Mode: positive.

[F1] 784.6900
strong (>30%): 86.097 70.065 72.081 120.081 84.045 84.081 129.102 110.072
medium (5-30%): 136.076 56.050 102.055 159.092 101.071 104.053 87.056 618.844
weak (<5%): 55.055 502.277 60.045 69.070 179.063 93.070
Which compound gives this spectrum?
Small ions: 159.092 C10H11N2+, 136.076 C8H10NO+, 129.102 C6H13N2O+, 120.081 C8H10N+, 110.072 C5H8N3+, 102.055 C4H8NO2+, 101.071 C4H9N2O+, 87.056 C3H7N2O+, 86.097 C5H12N+, 84.081 C5H10N+, 84.045 C4H6NO+, 72.081 C4H10N+, 70.065 C4H8N+, 56.050 C3H6N+. Possible markers: 136.076 (tyrosine immonium), 120.081 (phenylalanine immonium), 110.072 (histidine immonium). Eluted at 5.0 min.

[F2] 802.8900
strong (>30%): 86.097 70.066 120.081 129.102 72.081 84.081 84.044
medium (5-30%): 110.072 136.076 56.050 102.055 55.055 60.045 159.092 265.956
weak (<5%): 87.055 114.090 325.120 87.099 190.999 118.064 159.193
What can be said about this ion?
Small ions: 159.092 C10H11N2+, 136.076 C8H10NO+, 129.102 C6H13N2O+, 120.081 C8H10N+, 110.072 C5H8N3+, 102.055 C4H8NO2+, 86.097 C5H12N+, 84.081 C5H10N+, 84.044 C4H6NO+, 72.081 C4H10N+, 70.066 C4H8N+, 60.045 C2H6NO+, 56.050 C3H6N+, 55.055 C4H7+. Possible markers: 136.076 (tyrosine immonium), 120.081 (phenylalanine immonium), 110.072 (histidine immonium). Eluted at 5.1 min.

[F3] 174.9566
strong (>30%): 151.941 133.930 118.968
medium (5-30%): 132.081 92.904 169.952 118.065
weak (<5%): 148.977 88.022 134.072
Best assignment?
Reads as inorganic or metal-containing ion. Eluted at 6.7 min.

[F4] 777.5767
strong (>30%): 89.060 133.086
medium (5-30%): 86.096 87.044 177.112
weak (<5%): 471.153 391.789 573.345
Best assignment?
Small ions: 133.086 C6H13O3+, 89.060 C4H9O2+, 87.044 C4H7O2+, 86.096 C5H12N+. Possible markers: 133.086 (polyethylene glycol unit), 89.060 (polyethylene glycol unit). Eluted at 6.9 min.

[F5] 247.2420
strong (>30%): 247.242 [C18H31+ precursor] 124.087 121.101 [C9H13+] 149.132 [C11H17+ (loss of C7H14)] 107.086 [C8H11+] 95.086 [C7H11+] 135.117 [C10H15+] 93.070 [C7H9+]
medium (5-30%): 81.070 [C6H9+] 109.101 [C8H13+] 163.148 [C12H19+ (loss of C6H12)] 83.086 [C6H11+] 151.149 [C11H19+ (loss of C7H12)] 177.164 [C13H21+ (loss of C5H10)] 79.054 [C6H7+] 69.070 [C5H9+] 165.164 [C12H21+ (loss of C6H10)] 236.898 67.055 [C5H7+] 57.070 [C4H9+]
Annotation?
Ion formula C18H31+; adduct and structure open. Eluted at 7.0 min.

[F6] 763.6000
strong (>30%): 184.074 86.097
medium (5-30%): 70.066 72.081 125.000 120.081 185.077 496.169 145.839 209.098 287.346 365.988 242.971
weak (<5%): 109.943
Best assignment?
Small ions: 120.081 C8H10N+, 86.097 C5H12N+, 72.081 C4H10N+, 70.066 C4H8N+. Eluted at 7.1 min.

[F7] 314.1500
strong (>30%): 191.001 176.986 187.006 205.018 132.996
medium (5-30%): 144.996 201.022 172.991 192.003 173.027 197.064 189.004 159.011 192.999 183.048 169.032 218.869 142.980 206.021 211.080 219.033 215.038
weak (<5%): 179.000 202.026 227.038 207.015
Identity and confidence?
Likely calcium adduct ion: CaC11H27N2O4Na+. Eluted at 7.7 min.

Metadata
Sample origin: Mus musculus
Instrument: Q Exactive
Preparation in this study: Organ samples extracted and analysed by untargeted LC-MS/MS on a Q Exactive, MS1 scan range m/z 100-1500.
Run details: sex: female; material: lung
Study: ABX 3D Mouse Plates 22-28
Keywords: 3DMouse
